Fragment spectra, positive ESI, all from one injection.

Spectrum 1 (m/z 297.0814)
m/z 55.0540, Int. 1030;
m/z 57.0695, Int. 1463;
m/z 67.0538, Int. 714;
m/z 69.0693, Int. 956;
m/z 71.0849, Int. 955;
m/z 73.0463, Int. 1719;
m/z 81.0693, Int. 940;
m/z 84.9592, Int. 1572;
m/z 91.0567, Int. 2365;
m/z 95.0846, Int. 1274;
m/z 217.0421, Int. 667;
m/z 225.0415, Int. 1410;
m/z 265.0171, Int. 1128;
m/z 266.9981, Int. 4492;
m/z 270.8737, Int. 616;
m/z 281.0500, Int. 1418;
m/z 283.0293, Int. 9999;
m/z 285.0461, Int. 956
Low-mass fragments fit 95.0846 C7H11+, 81.0693 C6H9+, 71.0849 C5H11+, 69.0693 C5H9+, 67.0538 C5H7+, 57.0695 C4H9+, 55.0540 C4H7+. RT = 2.9 min

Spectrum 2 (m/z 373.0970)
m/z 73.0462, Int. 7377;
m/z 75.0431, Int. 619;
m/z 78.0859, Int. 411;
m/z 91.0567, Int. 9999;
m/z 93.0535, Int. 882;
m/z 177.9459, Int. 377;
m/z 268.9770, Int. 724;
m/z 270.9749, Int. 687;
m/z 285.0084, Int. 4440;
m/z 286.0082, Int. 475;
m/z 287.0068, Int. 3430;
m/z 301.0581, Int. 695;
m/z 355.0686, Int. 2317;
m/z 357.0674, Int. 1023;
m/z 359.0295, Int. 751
Reads as siloxane background ion. RT = 2.9 min

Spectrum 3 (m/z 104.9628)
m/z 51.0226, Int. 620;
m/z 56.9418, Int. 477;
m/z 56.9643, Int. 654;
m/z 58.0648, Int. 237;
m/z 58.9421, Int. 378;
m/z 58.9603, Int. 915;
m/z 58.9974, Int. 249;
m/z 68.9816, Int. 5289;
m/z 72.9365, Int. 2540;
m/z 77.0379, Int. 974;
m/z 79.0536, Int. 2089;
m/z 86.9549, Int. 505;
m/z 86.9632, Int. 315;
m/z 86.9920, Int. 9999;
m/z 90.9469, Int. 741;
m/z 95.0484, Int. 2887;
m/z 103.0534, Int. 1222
Precursor loses CH4O to 72.9365. RT = 2.9 min

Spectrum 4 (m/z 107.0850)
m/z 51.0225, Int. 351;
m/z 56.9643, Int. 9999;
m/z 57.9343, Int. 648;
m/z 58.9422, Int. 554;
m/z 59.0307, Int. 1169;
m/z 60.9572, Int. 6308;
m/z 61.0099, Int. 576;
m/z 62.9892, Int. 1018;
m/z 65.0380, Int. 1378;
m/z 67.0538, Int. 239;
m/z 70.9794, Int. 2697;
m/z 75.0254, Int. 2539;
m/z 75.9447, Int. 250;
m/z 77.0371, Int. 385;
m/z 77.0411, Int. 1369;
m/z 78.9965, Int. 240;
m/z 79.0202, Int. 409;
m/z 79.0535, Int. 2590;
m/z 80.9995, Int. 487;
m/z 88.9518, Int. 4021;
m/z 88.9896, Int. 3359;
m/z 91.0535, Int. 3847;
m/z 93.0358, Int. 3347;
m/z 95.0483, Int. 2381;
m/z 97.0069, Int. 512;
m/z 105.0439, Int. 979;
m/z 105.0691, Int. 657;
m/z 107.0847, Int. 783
Ion formula probably C8H11+. This ion alone may not settle the call. Some main peaks are unassigned, so the spectrum may be mixed. RT = 2.9 min

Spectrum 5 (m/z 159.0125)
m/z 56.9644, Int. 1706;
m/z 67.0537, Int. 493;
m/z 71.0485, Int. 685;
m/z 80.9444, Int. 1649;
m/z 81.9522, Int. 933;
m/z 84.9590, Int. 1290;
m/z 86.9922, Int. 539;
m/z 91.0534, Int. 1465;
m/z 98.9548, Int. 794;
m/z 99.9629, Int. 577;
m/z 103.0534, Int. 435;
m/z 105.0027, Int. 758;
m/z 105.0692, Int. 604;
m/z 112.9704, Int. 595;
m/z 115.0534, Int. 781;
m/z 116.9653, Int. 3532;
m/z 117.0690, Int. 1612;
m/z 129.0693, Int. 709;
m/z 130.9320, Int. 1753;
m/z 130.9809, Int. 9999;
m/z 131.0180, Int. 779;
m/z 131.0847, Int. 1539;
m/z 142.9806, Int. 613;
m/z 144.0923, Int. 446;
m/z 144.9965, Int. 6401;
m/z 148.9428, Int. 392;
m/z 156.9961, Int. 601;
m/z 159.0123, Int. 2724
Precursor loses C2H4 to 130.9809, C3H6 to 116.9653. RT = 2.9 min

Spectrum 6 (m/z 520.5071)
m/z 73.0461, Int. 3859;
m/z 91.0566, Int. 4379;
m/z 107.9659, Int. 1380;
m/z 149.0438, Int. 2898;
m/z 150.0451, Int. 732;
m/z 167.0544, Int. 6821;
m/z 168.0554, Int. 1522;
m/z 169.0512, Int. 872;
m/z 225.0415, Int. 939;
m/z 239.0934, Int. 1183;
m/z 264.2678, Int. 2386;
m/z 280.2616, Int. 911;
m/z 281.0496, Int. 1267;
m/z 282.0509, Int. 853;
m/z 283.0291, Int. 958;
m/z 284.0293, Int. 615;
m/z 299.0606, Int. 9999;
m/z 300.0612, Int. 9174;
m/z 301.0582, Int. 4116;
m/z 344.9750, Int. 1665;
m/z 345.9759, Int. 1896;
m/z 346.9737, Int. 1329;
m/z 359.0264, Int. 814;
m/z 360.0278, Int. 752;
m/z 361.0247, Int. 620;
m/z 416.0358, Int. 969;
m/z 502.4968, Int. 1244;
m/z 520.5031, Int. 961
Low-mass fragments fit 149.0438 C5H9O5+. RT = 2.9 min

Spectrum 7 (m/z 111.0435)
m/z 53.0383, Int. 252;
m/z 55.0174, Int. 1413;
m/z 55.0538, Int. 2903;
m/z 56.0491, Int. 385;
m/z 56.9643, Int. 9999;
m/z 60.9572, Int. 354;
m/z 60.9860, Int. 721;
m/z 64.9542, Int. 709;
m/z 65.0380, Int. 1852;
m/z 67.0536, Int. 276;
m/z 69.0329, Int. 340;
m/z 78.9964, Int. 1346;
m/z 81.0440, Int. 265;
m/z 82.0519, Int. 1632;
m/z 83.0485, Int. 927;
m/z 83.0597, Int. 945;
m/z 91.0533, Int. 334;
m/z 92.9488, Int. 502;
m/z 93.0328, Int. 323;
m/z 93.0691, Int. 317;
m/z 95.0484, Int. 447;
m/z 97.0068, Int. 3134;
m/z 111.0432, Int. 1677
C6H7O2+; most likely C6H6O2 as [M+H]+. No structure assigned. Some main peaks are unassigned, so the spectrum may be mixed. RT = 2.9 min

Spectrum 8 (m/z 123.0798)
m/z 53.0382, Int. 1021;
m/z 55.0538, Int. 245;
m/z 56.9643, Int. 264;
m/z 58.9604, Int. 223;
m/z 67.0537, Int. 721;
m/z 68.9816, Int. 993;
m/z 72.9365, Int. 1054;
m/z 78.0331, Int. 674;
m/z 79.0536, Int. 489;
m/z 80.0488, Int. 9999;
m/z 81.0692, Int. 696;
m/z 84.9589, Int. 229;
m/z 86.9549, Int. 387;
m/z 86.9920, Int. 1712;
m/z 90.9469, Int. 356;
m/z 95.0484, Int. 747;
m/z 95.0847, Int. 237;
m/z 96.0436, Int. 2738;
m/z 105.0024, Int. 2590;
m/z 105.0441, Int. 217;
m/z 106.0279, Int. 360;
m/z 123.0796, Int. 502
Ion formula probably C8H11O+. This ion alone may not settle the call. Some main peaks are unassigned, so the spectrum may be mixed. RT = 2.9 min

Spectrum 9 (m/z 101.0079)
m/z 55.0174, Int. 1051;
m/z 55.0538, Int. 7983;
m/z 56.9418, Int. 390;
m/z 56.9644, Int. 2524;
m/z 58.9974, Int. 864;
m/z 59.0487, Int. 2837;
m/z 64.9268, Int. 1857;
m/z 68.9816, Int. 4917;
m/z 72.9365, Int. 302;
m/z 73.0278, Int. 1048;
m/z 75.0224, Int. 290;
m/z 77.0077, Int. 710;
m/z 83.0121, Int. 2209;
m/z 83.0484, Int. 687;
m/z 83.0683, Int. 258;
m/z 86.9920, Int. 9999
Precursor loses CH4O to 68.9816. RT = 3.0 min

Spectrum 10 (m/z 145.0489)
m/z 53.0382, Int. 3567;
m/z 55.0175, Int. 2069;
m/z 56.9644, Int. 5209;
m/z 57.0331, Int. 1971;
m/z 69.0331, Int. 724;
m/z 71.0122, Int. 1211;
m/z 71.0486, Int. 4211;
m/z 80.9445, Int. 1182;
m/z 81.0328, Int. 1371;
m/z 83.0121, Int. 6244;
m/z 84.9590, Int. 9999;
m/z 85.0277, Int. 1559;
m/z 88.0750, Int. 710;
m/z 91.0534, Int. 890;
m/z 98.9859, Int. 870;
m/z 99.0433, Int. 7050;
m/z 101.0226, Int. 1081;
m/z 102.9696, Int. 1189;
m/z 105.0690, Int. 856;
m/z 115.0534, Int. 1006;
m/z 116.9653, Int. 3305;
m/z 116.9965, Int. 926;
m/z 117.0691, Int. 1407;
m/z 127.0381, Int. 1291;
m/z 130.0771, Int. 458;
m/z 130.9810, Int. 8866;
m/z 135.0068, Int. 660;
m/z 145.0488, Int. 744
Ion formula C6H9O4+; adduct and structure open. RT = 3.0 min

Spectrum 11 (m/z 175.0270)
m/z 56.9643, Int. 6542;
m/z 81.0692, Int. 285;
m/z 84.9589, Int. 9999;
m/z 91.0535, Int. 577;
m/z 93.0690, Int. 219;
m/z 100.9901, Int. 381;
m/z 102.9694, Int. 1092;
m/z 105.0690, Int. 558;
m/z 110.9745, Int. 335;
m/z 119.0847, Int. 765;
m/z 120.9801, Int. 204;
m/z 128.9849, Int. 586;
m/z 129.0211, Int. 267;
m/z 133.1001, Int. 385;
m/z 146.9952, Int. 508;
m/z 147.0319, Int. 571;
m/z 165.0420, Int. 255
Probably not a sample metabolite as such: calcium adduct ion, CaC5H11O4+. RT = 3.0 min

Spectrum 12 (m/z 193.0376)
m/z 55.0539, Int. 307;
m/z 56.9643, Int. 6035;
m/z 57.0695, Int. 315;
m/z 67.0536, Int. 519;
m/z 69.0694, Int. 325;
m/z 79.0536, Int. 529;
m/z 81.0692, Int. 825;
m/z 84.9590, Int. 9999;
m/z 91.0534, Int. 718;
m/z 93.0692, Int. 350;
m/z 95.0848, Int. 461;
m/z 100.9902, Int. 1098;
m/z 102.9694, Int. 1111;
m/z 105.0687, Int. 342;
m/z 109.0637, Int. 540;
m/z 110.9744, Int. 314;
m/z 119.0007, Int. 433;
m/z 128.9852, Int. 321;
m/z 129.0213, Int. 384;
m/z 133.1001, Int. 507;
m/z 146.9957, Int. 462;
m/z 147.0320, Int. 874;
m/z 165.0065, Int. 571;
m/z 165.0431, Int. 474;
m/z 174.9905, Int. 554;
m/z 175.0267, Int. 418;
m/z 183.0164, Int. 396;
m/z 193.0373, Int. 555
Probably not a sample metabolite as such: calcium adduct ion, CaC5H13O5+. RT = 3.0 min

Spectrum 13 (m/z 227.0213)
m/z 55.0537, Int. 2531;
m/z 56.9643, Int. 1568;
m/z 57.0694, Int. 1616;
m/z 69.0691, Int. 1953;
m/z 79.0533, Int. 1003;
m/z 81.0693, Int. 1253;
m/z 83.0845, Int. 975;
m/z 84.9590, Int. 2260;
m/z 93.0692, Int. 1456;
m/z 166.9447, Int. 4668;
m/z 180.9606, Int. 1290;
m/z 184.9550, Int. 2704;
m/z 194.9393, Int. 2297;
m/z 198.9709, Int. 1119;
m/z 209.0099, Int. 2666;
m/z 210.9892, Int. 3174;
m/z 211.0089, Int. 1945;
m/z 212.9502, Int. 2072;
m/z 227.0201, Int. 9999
Precursor loses H2O to 209.0099. Low-mass fragments fit 79.0533 C6H7+, 69.0691 C5H9+, 57.0694 C4H9+, 55.0537 C4H7+. RT = 3.0 min

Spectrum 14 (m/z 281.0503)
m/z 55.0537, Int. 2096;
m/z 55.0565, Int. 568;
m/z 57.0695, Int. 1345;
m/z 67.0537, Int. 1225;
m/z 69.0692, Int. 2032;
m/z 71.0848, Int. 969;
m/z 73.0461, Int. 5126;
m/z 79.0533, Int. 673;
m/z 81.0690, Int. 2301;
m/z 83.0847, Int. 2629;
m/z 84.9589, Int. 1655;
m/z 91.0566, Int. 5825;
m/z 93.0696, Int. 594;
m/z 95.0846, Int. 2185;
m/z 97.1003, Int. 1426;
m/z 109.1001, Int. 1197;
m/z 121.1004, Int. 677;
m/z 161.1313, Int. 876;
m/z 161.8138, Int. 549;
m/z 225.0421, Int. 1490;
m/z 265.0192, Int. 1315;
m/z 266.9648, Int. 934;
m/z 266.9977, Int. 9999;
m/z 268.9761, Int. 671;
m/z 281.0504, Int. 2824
Reads as siloxane background ion. RT = 3.0 min

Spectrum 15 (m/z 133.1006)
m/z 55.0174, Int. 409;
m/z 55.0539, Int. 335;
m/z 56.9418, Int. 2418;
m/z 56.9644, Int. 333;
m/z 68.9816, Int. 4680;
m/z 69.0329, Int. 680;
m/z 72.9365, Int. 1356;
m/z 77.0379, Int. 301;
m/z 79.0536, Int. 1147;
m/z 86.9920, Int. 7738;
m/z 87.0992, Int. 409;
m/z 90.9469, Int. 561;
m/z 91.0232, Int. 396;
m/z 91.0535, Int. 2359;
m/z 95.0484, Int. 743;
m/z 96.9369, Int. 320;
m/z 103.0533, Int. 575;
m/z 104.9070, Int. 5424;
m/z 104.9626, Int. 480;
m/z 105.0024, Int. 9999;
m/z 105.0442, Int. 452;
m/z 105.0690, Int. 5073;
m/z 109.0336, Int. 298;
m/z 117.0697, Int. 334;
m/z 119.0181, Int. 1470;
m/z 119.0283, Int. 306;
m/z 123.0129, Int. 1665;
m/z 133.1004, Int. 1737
Ion formula probably C10H13+. This scan alone may not settle the call. Some main peaks are unassigned, so the spectrum may be mixed. RT = 3.0 min

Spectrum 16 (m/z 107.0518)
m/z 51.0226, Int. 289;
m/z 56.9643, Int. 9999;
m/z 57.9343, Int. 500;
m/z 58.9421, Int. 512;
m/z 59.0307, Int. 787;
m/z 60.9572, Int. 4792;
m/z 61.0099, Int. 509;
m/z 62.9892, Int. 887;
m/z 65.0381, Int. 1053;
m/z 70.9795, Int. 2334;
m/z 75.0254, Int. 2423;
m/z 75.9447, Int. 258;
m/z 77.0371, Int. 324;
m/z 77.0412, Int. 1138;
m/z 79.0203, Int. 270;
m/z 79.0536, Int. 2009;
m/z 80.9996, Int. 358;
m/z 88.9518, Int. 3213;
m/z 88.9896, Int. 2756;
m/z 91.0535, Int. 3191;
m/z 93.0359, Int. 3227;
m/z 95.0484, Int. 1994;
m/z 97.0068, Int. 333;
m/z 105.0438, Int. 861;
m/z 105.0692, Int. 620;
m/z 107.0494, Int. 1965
Ion formula probably C4H11OS+. May be an in-source fragment. Some main peaks are unassigned, so the spectrum may be mixed. RT = 3.0 min

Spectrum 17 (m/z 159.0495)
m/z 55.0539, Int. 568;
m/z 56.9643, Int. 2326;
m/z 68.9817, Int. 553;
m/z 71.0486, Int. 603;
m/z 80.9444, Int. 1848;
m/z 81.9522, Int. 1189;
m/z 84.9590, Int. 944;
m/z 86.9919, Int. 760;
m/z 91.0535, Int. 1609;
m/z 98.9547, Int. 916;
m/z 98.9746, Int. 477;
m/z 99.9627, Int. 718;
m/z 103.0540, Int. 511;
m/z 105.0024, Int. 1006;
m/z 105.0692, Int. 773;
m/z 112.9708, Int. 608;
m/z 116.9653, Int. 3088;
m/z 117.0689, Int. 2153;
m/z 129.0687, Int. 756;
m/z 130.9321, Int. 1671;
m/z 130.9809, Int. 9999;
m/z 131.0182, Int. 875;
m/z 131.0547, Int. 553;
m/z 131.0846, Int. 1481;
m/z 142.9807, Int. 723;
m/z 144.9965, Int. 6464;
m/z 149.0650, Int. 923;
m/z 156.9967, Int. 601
Unassigned. RT = 3.0 min

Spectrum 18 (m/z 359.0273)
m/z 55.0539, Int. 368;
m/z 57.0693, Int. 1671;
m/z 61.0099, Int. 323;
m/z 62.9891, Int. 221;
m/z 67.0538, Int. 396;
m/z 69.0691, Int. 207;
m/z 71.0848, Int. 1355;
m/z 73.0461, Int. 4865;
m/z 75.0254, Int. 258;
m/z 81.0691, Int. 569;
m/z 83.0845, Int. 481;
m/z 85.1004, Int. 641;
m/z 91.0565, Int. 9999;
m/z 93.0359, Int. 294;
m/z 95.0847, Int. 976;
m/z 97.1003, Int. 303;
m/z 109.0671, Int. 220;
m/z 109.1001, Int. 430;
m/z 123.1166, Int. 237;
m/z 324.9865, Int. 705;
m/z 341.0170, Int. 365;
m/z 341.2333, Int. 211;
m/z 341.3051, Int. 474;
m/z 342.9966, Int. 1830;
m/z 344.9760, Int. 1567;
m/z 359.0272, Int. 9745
Low-mass fragments fit 95.0847 C7H11+, 85.1004 C6H13+, 81.0691 C6H9+, 71.0848 C5H11+, 57.0693 C4H9+. RT = 3.0 min

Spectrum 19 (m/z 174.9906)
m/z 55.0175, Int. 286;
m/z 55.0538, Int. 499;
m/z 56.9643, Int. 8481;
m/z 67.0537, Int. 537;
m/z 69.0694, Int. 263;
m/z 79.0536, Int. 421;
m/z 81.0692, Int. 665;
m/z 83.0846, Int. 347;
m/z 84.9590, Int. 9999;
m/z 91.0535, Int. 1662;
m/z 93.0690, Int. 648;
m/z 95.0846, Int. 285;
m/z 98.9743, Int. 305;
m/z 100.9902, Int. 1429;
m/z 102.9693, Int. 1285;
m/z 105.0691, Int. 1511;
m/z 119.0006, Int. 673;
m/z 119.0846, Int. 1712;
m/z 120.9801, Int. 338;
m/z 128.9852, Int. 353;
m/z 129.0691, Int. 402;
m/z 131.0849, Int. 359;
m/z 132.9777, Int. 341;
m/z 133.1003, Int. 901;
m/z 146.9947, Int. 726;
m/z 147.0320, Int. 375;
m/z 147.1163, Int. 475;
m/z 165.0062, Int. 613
Probably not a sample metabolite as such: calcium adduct ion, CaC4H7O5+. This scan alone may not settle the call. RT = 3.0 min

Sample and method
Instrument: Orbitrap Fusion Lumos
Run type: blank
Method: C18 HSS T3, positive mode
Data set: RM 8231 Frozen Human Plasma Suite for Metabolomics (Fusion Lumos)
